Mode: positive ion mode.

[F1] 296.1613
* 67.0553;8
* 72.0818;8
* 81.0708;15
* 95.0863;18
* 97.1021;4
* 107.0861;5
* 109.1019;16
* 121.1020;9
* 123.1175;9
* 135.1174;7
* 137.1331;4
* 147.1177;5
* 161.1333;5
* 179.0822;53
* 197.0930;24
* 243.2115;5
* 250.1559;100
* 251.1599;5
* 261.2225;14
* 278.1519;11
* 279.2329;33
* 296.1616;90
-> C14H22N3O4+; most likely C14H21N3O4 as [M+H]+. No structure assigned. Eluted at 984 s.
Assigned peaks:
  296.1616: C14H22N3O4+ (precursor)
  278.1519: C14H20N3O3+
  250.1559: C13H20N3O2+
  197.0930: C9H13N2O3+
  179.0822: C9H11N2O2+
  161.1333: C12H17+
  147.1177: C11H15+
  137.1331: C10H17+
  135.1174: C10H15+
  123.1175: C9H15+
  121.1020: C9H13+
  109.1019: C8H13+
  107.0861: C8H11+
  97.1021: C7H13+
  95.0863: C7H11+
  81.0708: C6H9+
  72.0818: C4H10N+
  67.0553: C5H7+

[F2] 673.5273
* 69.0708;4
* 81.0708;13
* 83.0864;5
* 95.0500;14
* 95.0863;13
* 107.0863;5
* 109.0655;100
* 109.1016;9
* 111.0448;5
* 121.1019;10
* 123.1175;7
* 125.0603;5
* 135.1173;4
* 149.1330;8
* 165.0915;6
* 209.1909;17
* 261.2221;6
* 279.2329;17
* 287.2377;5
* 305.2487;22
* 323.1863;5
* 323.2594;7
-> Ranked ion formulas (unconfirmed): C38H73O9+ (100% of fragment height). Top candidate: [M+H]+ of C38H72O9. Assuming C38H73O9+: assigned ions: 323.2594 C20H35O3+, 323.1863 C18H27O5+, 305.2487 C20H33O2+, 287.2377 C20H31O+, 279.2329 C18H31O2+, 261.2221 C18H29O+, 209.1909 C14H25O+, 165.0915 C10H13O2+, 149.1330 C11H17+, 135.1173 C10H15+, 125.0603 C7H9O2+, 123.1175 C9H15+, 121.1019 C9H13+, 111.0448 C6H7O2+, 109.1016 C8H13+, 109.0655 C7H9O+, 107.0863 C8H11+, 95.0863 C7H11+, 95.0500 C6H7O+, 83.0864 C6H11+, 81.0708 C6H9+, 69.0708 C5H9+. Eluted at 983 s.

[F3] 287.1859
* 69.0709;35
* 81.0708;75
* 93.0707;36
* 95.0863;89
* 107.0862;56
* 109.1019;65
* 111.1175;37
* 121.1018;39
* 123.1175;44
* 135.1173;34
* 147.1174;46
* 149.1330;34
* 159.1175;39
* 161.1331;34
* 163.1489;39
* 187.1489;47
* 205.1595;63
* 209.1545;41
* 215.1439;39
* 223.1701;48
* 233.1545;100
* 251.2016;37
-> C15H27O5+; most likely C15H26O5 as [M+H]+. No structure assigned. Eluted at 977 s.
Assigned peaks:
  233.1545: C15H21O2+
  223.1701: C14H23O2+
  215.1439: C15H19O+
  209.1545: C13H21O2+
  205.1595: C14H21O+
  187.1489: C14H19+
  163.1489: C12H19+
  161.1331: C12H17+
  159.1175: C12H15+
  149.1330: C11H17+
  147.1174: C11H15+
  135.1173: C10H15+
  123.1175: C9H15+
  121.1018: C9H13+
  111.1175: C8H15+
  109.1019: C8H13+
  107.0862: C8H11+
  95.0863: C7H11+
  93.0707: C7H9+
  81.0708: C6H9+
  69.0709: C5H9+

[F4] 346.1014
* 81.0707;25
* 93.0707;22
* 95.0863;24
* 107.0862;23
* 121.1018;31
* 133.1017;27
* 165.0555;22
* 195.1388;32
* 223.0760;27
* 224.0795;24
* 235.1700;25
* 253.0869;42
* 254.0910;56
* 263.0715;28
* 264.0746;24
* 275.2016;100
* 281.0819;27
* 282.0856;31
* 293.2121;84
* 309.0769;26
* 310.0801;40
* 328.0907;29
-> Reads as calcium adduct ion (CaC13H24NO5S+). Eluted at 968 s.

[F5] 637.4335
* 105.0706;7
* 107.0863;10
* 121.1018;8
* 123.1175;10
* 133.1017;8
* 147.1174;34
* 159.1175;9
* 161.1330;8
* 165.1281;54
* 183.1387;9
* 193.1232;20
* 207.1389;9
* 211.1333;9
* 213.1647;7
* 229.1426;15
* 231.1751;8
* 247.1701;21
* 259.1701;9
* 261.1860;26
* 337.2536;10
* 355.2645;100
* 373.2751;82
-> C36H61O9+; most likely C36H60O9 as [M+H]+. No structure assigned. Class: Steroids and steroid derivatives. Eluted at 987 s.
Assigned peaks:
  373.2751: C24H37O3+
  355.2645: C24H35O2+
  337.2536: C24H33O+
  261.1860: C17H25O2+
  259.1701: C17H23O2+
  247.1701: C16H23O2+
  231.1751: C16H23O+
  213.1647: C16H21+
  211.1333: C12H19O3+
  207.1389: C13H19O2+
  193.1232: C12H17O2+
  183.1387: C11H19O2+
  165.1281: C11H17O+
  161.1330: C12H17+
  159.1175: C12H15+
  147.1174: C11H15+
  133.1017: C10H13+
  123.1175: C9H15+
  121.1018: C9H13+
  107.0863: C8H11+
  105.0706: C8H9+

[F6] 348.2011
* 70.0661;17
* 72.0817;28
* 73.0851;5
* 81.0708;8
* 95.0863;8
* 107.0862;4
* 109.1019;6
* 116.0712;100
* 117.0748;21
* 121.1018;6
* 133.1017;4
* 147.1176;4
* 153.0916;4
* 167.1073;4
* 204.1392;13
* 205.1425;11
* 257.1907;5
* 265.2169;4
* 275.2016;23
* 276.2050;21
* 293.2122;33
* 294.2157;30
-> C19H27N2O4+; most likely C19H26N2O4 as [M+H]+. No structure assigned. What was isolated is the M+1 isotope of that ion. Eluted at 975 s.

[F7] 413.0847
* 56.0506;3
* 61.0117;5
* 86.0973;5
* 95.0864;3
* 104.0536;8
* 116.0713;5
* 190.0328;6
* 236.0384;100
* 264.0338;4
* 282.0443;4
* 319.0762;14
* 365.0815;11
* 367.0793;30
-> Best ion formula, uncertain: C19H18NaO9+. This ion alone may not settle the call. Some main peaks are unassigned, so the spectrum may be mixed. Eluted at 982 s.

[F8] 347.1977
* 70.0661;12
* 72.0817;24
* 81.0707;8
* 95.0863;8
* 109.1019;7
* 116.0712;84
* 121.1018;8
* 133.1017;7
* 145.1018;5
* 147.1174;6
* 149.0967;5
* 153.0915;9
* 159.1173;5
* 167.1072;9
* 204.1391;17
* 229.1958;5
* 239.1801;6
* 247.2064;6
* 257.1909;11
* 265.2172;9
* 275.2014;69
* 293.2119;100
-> C19H27N2O4+; most likely C19H26N2O4 as [M+H]+. No structure assigned. Class: Carboxylic acids and derivatives. Eluted at 972 s.
Assigned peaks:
  275.2014: C18H27O2+
  257.1909: C18H25O+
  247.2064: C17H27O+
  239.1801: C18H23+
  229.1958: C17H25+
  204.1391: C13H18NO+
  167.1072: C10H15O2+
  159.1173: C12H15+
  153.0915: C9H13O2+
  149.0967: C10H13O+
  147.1174: C11H15+
  145.1018: C11H13+
  133.1017: C10H13+
  121.1018: C9H13+
  116.0712: C5H10NO2+
  109.1019: C8H13+
  95.0863: C7H11+
  81.0707: C6H9+
  72.0817: C4H10N+
  70.0661: C4H8N+
Ranked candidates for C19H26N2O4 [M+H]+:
  CC(C)C(NC(=O)CCc1ccccc1)C(=O)N1CCCC1C(=O)O, p=24%
  other, p=76%

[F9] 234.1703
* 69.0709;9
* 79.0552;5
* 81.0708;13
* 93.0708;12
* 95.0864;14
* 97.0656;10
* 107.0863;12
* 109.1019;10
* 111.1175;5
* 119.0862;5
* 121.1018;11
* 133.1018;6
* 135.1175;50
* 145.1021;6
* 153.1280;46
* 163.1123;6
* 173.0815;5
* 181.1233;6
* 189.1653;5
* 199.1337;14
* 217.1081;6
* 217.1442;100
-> Tentatively Undecanedioic acid, O=C(O)CCCCCCCCCC(=O)O (C11H20O4, [M+NH4]+). Eluted at 973 s.
Assigned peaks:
  217.1442: C11H21O4+
  199.1337: C11H19O3+
  181.1233: C11H17O2+
  163.1123: C11H15O+
  153.1280: C10H17O+
  145.1021: C11H13+
  135.1175: C10H15+
  133.1018: C10H13+
  121.1018: C9H13+
  119.0862: C9H11+
  111.1175: C8H15+
  109.1019: C8H13+
  107.0863: C8H11+
  97.0656: C6H9O+
  95.0864: C7H11+
  93.0708: C7H9+
  81.0708: C6H9+
  79.0552: C6H7+
  69.0709: C5H9+
Ranked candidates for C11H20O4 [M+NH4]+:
  Undecanedioic acid, O=C(O)CCCCCCCCCC(=O)O, p=65%
  other, p=35%

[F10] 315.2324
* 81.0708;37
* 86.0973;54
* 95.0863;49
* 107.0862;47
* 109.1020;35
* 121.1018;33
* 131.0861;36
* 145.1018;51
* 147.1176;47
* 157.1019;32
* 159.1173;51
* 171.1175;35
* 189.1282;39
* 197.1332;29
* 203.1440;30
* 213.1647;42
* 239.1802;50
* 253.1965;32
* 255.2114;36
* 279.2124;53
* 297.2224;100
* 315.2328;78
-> Losses from the precursor: H2O to 297.2224, 2 H2O to 279.2124, C2H4O2 to 255.2114. Low-mass fragments fit 171.1175 C13H15+, 159.1173 C12H15+, 157.1019 C12H13+, 147.1176 C11H15+, 145.1018 C11H13+, 131.0861 C10H11+, 121.1018 C9H13+, 109.1020 C8H13+, 107.0862 C8H11+, 95.0863 C7H11+, 86.0973 C5H12N+, 81.0708 C6H9+. Possible markers: 86.0973 (leucine or isoleucine immonium). Eluted at 973 s.

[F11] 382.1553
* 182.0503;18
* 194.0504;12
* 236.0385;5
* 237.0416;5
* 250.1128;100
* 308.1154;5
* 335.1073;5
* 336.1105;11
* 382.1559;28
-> [M+H]+ of C16H23N5O4S; a weak lead is CSc1nc(NCC=C(C)C)c2ncn(C3OC(CO)C(O)C3O)c2n1 or something close to it. Eluted at 986 s.
Assigned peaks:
  382.1559: C16H24N5O4S+ (precursor)
  236.0385: C11H10NO3S+
  194.0504: C7H8N5S+
  182.0503: C6H8N5S+
Ranked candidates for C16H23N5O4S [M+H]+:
  CSc1nc(NCC=C(C)C)c2ncn(C3OC(CO)C(O)C3O)c2n1, p=42%
  other, p=58%

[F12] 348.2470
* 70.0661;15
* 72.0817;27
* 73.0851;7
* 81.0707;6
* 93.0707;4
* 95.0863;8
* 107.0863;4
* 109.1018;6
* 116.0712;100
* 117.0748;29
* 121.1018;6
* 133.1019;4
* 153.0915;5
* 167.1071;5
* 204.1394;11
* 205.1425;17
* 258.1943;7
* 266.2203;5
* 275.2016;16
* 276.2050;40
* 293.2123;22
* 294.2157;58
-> Losses from the precursor: 3 H2O to 294.2157. Low-mass fragments fit 121.1018 C9H13+, 116.0712 C5H10NO2+, 109.1018 C8H13+, 95.0863 C7H11+, 81.0707 C6H9+, 72.0817 C4H10N+, 70.0661 C4H8N+. Possible markers: 70.0661 (proline immonium). Eluted at 973 s.

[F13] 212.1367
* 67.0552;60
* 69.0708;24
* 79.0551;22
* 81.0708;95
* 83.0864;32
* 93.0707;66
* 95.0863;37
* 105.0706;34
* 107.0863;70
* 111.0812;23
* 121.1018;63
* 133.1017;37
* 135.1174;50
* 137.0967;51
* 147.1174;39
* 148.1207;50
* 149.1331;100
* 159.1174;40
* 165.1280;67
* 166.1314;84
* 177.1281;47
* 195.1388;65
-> C12H19O3+; most likely C12H18O3 as [M+H]+. No structure assigned. What was isolated is the M+1 isotope of that ion. Eluted at 993 s.

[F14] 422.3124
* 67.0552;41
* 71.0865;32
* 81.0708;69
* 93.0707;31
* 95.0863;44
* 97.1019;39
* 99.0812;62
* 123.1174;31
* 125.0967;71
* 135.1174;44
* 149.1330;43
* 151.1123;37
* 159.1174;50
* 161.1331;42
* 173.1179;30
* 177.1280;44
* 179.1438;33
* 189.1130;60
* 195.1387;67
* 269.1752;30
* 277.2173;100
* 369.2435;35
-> Probably MG 18:1;O3, C21H40O7, as [M+NH4]+. Eluted at 963 s.
Assigned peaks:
  277.2173: C18H29O2+
  195.1387: C12H19O2+
  189.1130: C9H17O4+
  179.1438: C12H19O+
  177.1280: C12H17O+
  173.1179: C9H17O3+
  161.1331: C12H17+
  159.1174: C12H15+
  151.1123: C10H15O+
  149.1330: C11H17+
  135.1174: C10H15+
  125.0967: C8H13O+
  123.1174: C9H15+
  99.0812: C6H11O+
  97.1019: C7H13+
  95.0863: C7H11+
  93.0707: C7H9+
  81.0708: C6H9+
  71.0865: C5H11+
  67.0552: C5H7+

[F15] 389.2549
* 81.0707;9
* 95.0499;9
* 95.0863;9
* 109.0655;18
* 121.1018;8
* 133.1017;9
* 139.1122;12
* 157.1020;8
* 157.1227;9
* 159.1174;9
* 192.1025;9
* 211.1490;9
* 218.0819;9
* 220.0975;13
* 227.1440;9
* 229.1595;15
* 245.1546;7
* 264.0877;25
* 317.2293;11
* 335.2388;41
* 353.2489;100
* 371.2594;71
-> Low-mass fragments fit 159.1174 C12H15+, 157.1020 C12H13+, 139.1122 C9H15O+, 133.1017 C10H13+, 121.1018 C9H13+, 109.0655 C7H9O+, 95.0863 C7H11+, 95.0499 C6H7O+, 81.0707 C6H9+. Eluted at 991 s.

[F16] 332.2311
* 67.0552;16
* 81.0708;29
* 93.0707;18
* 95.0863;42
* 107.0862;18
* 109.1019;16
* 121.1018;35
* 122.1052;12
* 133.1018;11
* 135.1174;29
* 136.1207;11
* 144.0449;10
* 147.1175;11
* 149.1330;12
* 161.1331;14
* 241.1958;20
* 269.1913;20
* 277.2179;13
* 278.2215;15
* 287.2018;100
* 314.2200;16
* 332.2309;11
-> Low-mass fragments fit 161.1331 C12H17+, 149.1330 C11H17+, 147.1175 C11H15+, 135.1174 C10H15+, 133.1018 C10H13+, 121.1018 C9H13+, 109.1019 C8H13+, 107.0862 C8H11+, 95.0863 C7H11+, 93.0707 C7H9+, 81.0708 C6H9+, 67.0552 C5H7+. Eluted at 961 s.

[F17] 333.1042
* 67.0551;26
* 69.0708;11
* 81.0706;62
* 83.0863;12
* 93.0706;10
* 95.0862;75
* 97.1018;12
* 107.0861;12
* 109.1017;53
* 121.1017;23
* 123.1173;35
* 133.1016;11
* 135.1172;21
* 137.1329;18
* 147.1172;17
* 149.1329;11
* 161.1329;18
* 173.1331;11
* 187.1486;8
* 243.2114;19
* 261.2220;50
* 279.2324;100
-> Low-mass fragments fit 133.1016 C10H13+, 123.1173 C9H15+, 121.1017 C9H13+, 109.1017 C8H13+, 107.0861 C8H11+, 97.1018 C7H13+, 95.0862 C7H11+, 93.0706 C7H9+, 83.0863 C6H11+, 81.0706 C6H9+, 69.0708 C5H9+, 67.0551 C5H7+. Eluted at 982 s.

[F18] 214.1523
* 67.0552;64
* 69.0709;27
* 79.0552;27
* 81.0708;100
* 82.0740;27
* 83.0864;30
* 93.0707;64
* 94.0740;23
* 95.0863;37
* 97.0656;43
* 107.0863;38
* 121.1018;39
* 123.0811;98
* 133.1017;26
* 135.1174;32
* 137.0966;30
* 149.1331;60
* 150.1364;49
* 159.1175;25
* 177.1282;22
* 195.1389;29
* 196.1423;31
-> The ion is C12H21O3+. What was isolated is the M+1 isotope of that ion. Eluted at 992 s.

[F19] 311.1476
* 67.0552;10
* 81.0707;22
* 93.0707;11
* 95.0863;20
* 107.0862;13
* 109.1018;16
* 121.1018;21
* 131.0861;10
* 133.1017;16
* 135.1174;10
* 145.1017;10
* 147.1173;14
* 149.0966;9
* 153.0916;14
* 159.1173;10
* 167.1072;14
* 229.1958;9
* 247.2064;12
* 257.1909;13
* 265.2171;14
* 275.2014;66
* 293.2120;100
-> The ion is C14H24NaO6+. This ion alone may not settle the call. Some main peaks are unassigned, so the spectrum may be mixed. Eluted at 968 s.

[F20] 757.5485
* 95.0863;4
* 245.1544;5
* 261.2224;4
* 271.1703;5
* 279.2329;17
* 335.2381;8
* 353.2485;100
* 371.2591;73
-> Ranked ion formulas (unconfirmed): C42H77O11+ (94% of fragment height). Top candidate: [M+H]+ of C42H76O11. Assuming C42H77O11+: main product ions: 371.2591 C24H35O3+, 353.2485 C24H33O2+, 335.2381 C24H31O+, 279.2329 C18H31O2+, 271.1703 C18H23O2+, 261.2224 C18H29O+, 245.1544 C16H21O2+. Eluted at 984 s.

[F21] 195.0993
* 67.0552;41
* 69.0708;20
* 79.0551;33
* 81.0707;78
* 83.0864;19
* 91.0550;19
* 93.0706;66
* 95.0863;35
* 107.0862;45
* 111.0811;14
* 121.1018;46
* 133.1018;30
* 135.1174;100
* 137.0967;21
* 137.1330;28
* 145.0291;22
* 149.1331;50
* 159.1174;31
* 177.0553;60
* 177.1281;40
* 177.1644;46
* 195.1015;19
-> C9H16NaO3+; most likely C9H16O3 as [M+Na]+. No structure assigned. This ion alone may not settle the call. Eluted at 989 s.
Assigned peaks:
  195.1015: C9H16NaO3+ (precursor)
  137.0967: C9H13O+
  121.1018: C9H13+
  111.0811: C7H11O+
  107.0862: C8H11+
  95.0863: C7H11+
  93.0706: C7H9+
  91.0550: C7H7+
  83.0864: C6H11+
  81.0707: C6H9+
  79.0551: C6H7+
  69.0708: C5H9+
  67.0552: C5H7+

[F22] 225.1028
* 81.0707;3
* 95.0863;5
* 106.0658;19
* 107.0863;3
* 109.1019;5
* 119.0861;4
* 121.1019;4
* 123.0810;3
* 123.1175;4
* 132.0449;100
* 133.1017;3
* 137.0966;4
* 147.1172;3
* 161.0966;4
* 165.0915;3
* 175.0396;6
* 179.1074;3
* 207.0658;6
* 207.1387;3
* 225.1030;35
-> Best ion formula, uncertain: C14H13N2O+. Eluted at 986 s.
Assigned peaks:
  225.1030: C14H13N2O+ (precursor)
  132.0449: C8H6NO+
  106.0658: C7H8N+

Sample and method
Source given for the study: C57BL/6
MS platform: Q-Exactive
Study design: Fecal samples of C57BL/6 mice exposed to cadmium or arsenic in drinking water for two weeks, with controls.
Method: nanoLC Q-Exactive positive DDA
Study: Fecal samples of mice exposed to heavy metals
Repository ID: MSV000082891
